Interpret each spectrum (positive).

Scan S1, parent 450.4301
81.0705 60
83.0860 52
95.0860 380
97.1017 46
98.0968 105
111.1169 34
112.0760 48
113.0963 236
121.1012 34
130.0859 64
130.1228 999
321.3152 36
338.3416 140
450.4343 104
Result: Best ion formula, uncertain: C29H56NO2+. Observed at 14.4 min.
Peak assignments: 450.4343: C29H56NO2+ (precursor); 338.3416: C22H44NO+; 130.1228: C7H16NO+; 130.0859: C6H12NO2+; 113.0963: C7H13O+; 112.0760: C6H10NO+; 98.0968: C6H12N+; 97.1017: C7H13+; 95.0860: C7H11+; 83.0860: C6H11+; 81.0705: C6H9+

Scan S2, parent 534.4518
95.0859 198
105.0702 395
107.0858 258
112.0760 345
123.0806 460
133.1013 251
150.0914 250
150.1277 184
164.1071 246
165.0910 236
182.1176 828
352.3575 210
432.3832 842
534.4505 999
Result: Best ion formula, uncertain: C33H60NO4+. Observed at 14.5 min.
Peak assignments: 534.4505: C33H60NO4+ (precursor); 352.3575: C23H46NO+; 182.1176: C10H16NO2+; 165.0910: C10H13O2+; 164.1071: C10H14NO+; 150.1277: C10H16N+; 150.0914: C9H12NO+; 133.1013: C10H13+; 123.0806: C8H11O+; 112.0760: C6H10NO+; 107.0858: C8H11+; 105.0702: C8H9+; 95.0859: C7H11+

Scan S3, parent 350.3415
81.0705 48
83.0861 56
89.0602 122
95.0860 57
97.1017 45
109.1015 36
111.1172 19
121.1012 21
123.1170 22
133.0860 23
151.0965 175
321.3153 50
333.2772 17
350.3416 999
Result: The ion is C23H44NO+. Observed at 14.5 min.
Peak assignments: 350.3416: C23H44NO+ (precursor); 321.3153: C22H41O+ loss of CH3N; 123.1170: C9H15+; 121.1012: C9H13+; 111.1172: C8H15+; 109.1015: C8H13+; 97.1017: C7H13+; 95.0860: C7H11+; 83.0861: C6H11+; 81.0705: C6H9+

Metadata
Species named by the depositors: Microbiota
MS platform: Q Exactive
Sample: material: coral reef dissolved organic matter; method: Q Exactive
Title: 190325 TX CU18 MCSMAC MeOH H20 FA
Repository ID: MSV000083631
